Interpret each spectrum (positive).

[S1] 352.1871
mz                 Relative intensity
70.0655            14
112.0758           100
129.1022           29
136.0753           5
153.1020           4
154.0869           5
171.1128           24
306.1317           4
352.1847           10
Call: Best ion formula, uncertain: C17H26N3O5+. Estimated probability 0.56. Elutes at 0.5 min.
Fragment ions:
  70.0655 C4H8N+
  112.0758 C6H10NO+
  129.1022 C6H13N2O+
  136.0753 C8H10NO+
  153.1020 C8H13N2O+
  154.0869 C8H12NO2+
  171.1128 C8H15N2O2+
  352.1847 C17H26N3O5+ (precursor)

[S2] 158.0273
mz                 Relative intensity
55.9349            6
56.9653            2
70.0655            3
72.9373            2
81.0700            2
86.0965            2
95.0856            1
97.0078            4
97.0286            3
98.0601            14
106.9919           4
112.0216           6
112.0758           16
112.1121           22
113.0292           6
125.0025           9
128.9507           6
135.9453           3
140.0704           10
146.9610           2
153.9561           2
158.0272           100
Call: Best ion formula, uncertain: C6H8NO2S+. The call may need more than this one scan. Elutes at 0.6 min.

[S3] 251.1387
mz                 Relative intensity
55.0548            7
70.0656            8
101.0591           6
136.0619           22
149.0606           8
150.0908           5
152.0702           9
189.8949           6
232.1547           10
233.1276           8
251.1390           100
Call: Best ion formula, uncertain: C13H19N2O3+. This ion alone may not settle the call. Elutes at 0.6 min.

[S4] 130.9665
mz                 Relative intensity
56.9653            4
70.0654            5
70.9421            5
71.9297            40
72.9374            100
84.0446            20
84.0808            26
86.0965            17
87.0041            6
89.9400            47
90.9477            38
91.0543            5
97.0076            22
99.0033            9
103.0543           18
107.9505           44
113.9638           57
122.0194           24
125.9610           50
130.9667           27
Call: Likely iron adduct ion: FeC2H5NO2+. Estimated probability 0.97. Elutes at 0.6 min.

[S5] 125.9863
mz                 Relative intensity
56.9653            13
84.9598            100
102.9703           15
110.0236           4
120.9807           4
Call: Likely calcium adduct ion: CaC3H4NO2+. Estimated probability 0.65. Elutes at 0.6 min.

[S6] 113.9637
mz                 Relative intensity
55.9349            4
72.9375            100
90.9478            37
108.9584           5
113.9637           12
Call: Reads as inorganic or metal-containing ion. Estimated probability 0.80. Elutes at 0.6 min.

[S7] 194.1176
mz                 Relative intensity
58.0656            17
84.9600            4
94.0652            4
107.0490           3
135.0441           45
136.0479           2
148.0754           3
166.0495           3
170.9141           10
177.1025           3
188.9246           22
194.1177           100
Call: Tentatively (4-carboxyphenyl)methyl-trimethylazanium, C[N+](C)(C)Cc1ccc(C(=O)O)cc1 (C11H16NO2, [M]+). Estimated probability 0.66. Elutes at 0.6 min.
Candidates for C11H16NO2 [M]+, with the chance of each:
  (4-carboxyphenyl)methyl-trimethylazanium, C[N+](C)(C)Cc1ccc(C(=O)O)cc1, p=66%
  (3-carboxyphenyl)methyl-trimethylazanium, C[N+](C)(C)Cc1cccc(C(=O)O)c1, p=3%
  other, p=31%
Fragment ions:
  58.0656 C3H8N+
  94.0652 C6H8N+
  107.0490 C7H7O+ loss of C4H9NO
  135.0441 C8H7O2+ loss of C3H9N
  148.0754 C9H10NO+ loss of C2H6O
  194.1177 C11H16NO2+ (precursor)

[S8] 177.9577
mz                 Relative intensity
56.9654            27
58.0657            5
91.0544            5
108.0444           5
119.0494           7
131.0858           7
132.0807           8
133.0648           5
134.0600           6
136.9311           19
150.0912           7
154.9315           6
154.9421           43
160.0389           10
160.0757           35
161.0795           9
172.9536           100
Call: Reads as inorganic or metal-containing ion. Estimated probability 0.80. Elutes at 0.6 min.

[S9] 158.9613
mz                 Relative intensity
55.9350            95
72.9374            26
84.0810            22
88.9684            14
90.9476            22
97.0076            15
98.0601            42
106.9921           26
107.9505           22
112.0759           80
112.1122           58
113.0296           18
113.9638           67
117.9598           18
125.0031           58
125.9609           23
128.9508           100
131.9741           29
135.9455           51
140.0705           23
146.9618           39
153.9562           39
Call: Likely iron adduct ion: FeC3H5NO3+. Estimated probability 0.97. Elutes at 0.6 min.

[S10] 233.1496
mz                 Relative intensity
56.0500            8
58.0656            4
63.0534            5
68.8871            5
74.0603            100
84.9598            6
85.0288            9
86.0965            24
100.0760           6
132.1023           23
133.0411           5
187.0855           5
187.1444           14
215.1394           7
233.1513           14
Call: C10H21N2O4+; most likely C10H20N2O4 as [M+H]+. No structure assigned. Likely class: Carboxylic acids and derivatives. Estimated probability 0.97. Elutes at 0.6 min.
Candidates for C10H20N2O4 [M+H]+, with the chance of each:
  Threonylleucine, CC(C)CC(NC(=O)C(N)C(C)O)C(=O)O, p=30%
  Thr-Ile, CCC(C)C(NC(=O)C(N)C(C)O)C(=O)O, p=10%
  other, p=60%
Fragment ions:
  56.0500 C3H6N+
  58.0656 C3H8N+
  74.0603 C3H8NO+
  85.0288 C4H5O2+
  86.0965 C5H12N+
  100.0760 C5H10NO+
  132.1023 C6H14NO2+
  187.1444 C9H19N2O2+ loss of CH2O2
  215.1394 C10H19N2O3+ loss of H2O
  233.1513 C10H21N2O4+ (precursor)

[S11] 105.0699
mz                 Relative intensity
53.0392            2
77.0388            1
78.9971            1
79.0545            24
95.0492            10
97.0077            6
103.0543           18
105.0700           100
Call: The ion is C8H9+. Elutes at 0.6 min.

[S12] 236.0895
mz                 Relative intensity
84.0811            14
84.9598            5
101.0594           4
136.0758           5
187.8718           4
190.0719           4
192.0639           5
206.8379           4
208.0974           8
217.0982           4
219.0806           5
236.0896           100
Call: Best ion formula, uncertain: C10H15NNaO4+. This scan alone may not settle the call. Elutes at 0.6 min.

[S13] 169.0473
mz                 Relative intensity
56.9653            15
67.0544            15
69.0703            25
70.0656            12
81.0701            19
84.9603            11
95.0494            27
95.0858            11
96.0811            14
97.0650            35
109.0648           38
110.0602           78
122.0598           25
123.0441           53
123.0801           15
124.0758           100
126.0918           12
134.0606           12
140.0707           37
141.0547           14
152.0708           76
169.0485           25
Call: Low-mass fragments fit 97.0650 C6H9O+, 69.0703 C5H9+, 67.0544 C5H7+. No formula scored well. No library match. Elutes at 0.7 min.

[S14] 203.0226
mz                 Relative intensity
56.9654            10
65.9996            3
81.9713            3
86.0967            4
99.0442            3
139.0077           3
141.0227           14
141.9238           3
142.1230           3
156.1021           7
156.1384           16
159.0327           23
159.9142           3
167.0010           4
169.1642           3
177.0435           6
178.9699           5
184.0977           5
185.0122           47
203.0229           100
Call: Likely calcium adduct ion: CaC6H11O5+. Estimated probability 0.80. Elutes at 0.7 min.

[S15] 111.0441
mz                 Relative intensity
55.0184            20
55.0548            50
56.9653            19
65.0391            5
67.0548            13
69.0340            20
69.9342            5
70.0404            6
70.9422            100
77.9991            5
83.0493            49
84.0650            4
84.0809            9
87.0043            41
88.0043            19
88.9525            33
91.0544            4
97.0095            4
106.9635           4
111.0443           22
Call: The ion is C6H7O2+. Elutes at 0.7 min.

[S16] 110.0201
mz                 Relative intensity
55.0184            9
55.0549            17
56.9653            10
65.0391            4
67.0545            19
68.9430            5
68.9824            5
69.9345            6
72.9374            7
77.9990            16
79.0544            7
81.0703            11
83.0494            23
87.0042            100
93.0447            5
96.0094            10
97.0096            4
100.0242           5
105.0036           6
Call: Likely magnesium adduct ion: MgC2H4N3O+. This scan alone may not settle the call. Estimated probability 0.89. Elutes at 0.7 min.

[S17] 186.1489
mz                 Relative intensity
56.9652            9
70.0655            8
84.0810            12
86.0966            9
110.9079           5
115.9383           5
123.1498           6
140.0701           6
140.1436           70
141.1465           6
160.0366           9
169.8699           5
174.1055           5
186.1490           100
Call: C10H20NO2+; most likely C10H19NO2 as [M+H]+. No structure assigned. Likely class: Carboxylic acids and derivatives. This scan alone may not settle the call. Estimated probability 0.92. Elutes at 0.7 min.
Fragment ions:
  70.0655 C4H8N+
  84.0810 C5H10N+
  86.0966 C5H12N+
  140.1436 C9H18N+ loss of CH2O2
  186.1490 C10H20NO2+ (precursor)

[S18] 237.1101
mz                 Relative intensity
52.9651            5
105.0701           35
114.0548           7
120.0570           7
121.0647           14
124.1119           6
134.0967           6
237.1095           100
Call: Low-mass fragments fit 134.0967 C9H12N+, 121.0647 C8H9O+, 114.0548 C5H8NO2+. No formula scored well. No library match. Elutes at 0.8 min.

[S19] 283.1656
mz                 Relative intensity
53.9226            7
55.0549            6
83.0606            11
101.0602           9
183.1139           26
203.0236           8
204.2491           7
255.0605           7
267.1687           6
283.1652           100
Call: Best ion formula, uncertain: C14H23N2O4+. Estimated probability 0.62. Elutes at 0.8 min.
Candidates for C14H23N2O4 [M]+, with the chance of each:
  Cc1n(CCCCC(=O)O)cc[n+]1CCCCC(=O)O (in silico), p=16%
  other, p=84%
Fragment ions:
  55.0549 C4H7+
  83.0606 C4H7N2+
  101.0602 C5H9O2+
  183.1139 C9H15N2O2+
  283.1652 C14H23N2O4+ (precursor)

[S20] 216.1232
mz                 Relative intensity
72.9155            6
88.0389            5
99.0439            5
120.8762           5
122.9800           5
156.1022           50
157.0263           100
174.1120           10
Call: Best ion formula, uncertain: C10H18NO4+. Some main peaks are unassigned, so the spectrum may be mixed. Elutes at 0.9 min.

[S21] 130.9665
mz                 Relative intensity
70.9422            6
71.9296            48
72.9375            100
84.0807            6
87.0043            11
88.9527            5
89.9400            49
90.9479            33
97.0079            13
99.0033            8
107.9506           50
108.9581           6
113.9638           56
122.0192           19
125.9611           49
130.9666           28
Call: Reads as inorganic or metal-containing ion. Estimated probability 0.80. Elutes at 1.1 min.

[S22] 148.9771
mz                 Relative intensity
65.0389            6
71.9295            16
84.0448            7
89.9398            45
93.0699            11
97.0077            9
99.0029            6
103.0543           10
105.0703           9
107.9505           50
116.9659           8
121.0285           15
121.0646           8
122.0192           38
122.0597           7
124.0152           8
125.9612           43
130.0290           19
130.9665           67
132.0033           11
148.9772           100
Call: Reads as inorganic or metal-containing ion. Estimated probability 0.80. Elutes at 1.1 min.

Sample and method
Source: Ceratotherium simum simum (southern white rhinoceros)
Acquired on: Q Exactive
Study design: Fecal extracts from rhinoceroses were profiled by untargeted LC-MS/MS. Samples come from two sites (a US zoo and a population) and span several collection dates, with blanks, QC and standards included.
Setting: zoo
Sex: female
Material: feces
Extract: methanol-water (1:1)
Method: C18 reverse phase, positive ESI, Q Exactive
Health: healthy
Latitude and longitude as deposited: 32.88 N, 117.23 W
Data set: SD Zoo - Rhino fecal samples 2019
Tags: Rhino, fecal
